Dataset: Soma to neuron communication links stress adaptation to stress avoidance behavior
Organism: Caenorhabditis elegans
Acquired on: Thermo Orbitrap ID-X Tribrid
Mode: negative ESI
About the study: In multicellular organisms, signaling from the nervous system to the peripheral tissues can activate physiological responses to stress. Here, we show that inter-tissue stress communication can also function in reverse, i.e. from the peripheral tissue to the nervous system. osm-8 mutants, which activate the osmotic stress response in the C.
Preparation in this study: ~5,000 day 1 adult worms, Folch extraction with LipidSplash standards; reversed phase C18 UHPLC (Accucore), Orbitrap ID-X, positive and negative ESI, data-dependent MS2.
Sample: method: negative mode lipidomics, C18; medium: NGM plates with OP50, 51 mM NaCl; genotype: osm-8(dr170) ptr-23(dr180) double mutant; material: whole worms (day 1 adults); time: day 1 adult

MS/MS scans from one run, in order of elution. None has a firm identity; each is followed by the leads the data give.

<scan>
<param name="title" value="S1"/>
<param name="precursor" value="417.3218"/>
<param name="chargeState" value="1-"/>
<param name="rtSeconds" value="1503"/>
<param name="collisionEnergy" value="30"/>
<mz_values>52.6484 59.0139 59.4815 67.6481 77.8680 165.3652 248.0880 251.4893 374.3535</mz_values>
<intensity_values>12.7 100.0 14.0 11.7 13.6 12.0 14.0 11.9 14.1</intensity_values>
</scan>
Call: Tentative composition C23H45O6-. Much of the strong signal is not assigned to this ion.

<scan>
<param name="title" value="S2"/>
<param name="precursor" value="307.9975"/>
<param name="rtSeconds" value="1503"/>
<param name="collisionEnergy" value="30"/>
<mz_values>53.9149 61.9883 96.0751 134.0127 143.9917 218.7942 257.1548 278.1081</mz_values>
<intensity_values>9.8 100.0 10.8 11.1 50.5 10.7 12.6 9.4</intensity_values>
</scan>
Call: Likely salt cluster ion: C6H9NO9Na3-. A better scan would help confirm this.

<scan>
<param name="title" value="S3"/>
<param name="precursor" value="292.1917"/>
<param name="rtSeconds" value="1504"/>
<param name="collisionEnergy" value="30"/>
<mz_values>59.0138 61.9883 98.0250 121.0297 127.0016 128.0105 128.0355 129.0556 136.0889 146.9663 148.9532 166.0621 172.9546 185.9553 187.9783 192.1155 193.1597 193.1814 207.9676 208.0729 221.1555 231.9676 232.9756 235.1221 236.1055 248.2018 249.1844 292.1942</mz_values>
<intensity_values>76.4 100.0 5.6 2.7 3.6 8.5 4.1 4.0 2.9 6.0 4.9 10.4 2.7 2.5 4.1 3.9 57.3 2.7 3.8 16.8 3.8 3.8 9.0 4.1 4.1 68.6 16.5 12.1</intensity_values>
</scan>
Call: Tentative composition C17H26NO3-. This ion alone may not settle the call. The spectrum may be mixed.
Peak assignments: m/z 292.1942 C17H26NO3- precursor; m/z 248.2018 C16H26NO-; m/z 193.1597 C13H21O-; m/z 128.0355 C5H6NO3-; m/z 98.0250 C4H4NO2-; m/z 59.0138 C2H3O2-

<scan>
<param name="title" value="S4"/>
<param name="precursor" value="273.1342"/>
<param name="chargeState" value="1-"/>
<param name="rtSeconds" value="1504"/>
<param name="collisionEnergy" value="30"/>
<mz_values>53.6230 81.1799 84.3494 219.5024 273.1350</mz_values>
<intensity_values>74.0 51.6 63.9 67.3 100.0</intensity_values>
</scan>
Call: Tentative composition C13H21O6-. A better scan would help confirm this. Much of the strong signal is not assigned to this ion.

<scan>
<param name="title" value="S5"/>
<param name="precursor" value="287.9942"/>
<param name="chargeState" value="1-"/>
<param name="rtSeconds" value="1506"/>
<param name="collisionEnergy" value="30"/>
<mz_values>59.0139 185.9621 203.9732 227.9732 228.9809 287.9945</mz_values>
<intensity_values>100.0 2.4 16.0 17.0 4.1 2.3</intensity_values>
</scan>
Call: Neutral losses: C2H4O2 to 227.9732. Formula: undetermined. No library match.

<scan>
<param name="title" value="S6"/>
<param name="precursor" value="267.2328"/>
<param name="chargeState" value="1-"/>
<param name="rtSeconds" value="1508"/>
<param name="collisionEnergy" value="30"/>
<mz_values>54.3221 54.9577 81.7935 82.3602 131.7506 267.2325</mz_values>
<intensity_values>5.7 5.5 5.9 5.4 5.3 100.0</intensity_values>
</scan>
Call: Tentative composition C17H31O2-. A better scan would help confirm this.

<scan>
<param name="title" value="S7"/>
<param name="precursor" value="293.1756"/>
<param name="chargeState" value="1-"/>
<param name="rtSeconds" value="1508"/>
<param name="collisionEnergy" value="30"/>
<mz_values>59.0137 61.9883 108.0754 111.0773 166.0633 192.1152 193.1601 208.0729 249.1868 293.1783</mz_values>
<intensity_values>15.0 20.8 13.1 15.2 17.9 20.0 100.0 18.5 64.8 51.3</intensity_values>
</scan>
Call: Neutral losses: CO2 to 249.1868. Formula: undetermined. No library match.

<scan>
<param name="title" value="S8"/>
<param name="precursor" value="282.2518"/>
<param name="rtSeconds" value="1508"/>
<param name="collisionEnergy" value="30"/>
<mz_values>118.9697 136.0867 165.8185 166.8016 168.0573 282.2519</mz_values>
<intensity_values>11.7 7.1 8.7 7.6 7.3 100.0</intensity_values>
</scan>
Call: Tentative composition C18H33O2-. The selected precursor is its M+1 isotope peak.

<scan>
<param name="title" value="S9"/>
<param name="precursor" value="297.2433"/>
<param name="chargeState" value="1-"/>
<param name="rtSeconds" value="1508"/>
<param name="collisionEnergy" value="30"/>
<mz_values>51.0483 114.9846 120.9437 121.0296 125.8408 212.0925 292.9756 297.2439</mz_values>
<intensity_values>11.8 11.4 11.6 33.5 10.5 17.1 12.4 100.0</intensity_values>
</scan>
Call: Tentative composition C18H33O3-. The spectrum may be mixed.

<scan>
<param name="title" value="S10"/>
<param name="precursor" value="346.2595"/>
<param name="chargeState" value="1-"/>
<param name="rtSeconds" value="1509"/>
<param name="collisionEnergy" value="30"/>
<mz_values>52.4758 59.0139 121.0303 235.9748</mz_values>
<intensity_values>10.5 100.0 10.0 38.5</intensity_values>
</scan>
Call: Ion formula C18H36NO5-; adduct and structure open.
Chance of each structure for C16H33NO3 [M+CH3COO]-: Lauryl diethanolamide, CCCCCCCCCCCC(=O)N(CCO)CCO (0.28); N-[2-(2-hydroxyethoxy)ethyl]dodecanamide, CCCCCCCCCCCC(=O)NCCOCCO (0.04); not listed (0.68)
Peak assignments: m/z 121.0303 C7H5O2-; m/z 59.0139 C2H3O2-

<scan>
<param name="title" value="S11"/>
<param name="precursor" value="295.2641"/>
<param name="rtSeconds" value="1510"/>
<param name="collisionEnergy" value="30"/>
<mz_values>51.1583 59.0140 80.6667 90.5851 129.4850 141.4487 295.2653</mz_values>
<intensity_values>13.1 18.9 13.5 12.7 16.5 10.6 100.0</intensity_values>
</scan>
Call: Tentative composition C19H35O2-. A better scan would help confirm this.

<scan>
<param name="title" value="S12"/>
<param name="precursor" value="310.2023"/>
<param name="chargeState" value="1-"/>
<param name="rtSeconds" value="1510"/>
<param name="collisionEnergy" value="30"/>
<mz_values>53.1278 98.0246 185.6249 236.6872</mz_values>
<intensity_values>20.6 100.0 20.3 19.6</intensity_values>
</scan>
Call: Tentative composition C17H28NO4-. A better scan would help confirm this.
Peak assignments: m/z 98.0246 C4H4NO2-

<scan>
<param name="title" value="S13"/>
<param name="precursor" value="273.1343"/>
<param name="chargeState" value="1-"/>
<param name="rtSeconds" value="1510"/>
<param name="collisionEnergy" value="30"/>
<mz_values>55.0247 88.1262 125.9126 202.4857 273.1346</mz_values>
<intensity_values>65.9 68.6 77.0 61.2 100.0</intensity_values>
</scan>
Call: Tentative composition C13H21O6-. A better scan would help confirm this. Much of the strong signal is not assigned to this ion.

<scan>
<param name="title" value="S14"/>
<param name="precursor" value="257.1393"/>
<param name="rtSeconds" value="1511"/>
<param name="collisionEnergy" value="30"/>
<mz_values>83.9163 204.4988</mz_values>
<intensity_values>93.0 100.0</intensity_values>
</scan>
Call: Ion formula C13H21O5-; adduct and structure open. A better scan would help confirm this. The spectrum may be mixed.

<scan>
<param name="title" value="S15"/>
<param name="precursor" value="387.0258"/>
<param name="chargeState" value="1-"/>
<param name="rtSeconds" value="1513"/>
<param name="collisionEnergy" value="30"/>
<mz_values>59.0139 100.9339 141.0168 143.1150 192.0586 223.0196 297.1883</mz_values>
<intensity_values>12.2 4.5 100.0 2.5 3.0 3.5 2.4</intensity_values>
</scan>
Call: Likely salt cluster ion: C10H15O10Na4-.

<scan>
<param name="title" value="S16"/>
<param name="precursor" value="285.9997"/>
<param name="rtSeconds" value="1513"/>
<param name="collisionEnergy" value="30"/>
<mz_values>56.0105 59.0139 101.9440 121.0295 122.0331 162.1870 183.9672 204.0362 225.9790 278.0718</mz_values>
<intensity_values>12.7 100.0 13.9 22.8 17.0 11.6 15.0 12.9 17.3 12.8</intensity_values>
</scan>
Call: Neutral losses: C2H4O2 to 225.9790. Formula: undetermined. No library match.

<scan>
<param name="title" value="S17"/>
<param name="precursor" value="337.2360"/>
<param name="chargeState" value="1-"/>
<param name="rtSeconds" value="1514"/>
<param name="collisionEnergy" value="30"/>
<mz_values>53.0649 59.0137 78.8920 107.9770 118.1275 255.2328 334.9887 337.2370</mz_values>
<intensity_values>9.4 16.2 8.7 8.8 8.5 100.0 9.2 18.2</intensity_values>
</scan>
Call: Tentative composition C18H34NaO4-. This ion alone may not settle the call.
Peak assignments: m/z 337.2370 C18H34NaO4- precursor; m/z 255.2328 C16H31O2-; m/z 59.0137 C2H3O2-

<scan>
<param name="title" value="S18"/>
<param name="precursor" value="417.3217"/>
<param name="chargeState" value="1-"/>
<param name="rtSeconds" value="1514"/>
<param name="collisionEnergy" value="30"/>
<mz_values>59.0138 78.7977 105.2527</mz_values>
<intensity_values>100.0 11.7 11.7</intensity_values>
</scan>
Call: Ion formula C23H45O6-; adduct and structure open. A better scan would help confirm this.
Peak assignments: m/z 59.0138 C2H3O2-

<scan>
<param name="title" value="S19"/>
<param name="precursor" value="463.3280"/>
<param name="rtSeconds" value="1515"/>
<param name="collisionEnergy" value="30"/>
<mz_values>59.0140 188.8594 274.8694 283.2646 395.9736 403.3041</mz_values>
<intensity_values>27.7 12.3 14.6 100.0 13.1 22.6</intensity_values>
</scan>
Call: Tentative composition C24H47O8-. This ion alone may not settle the call. The spectrum may be mixed.
Peak assignments: m/z 283.2646 C18H35O2-; m/z 59.0140 C2H3O2-
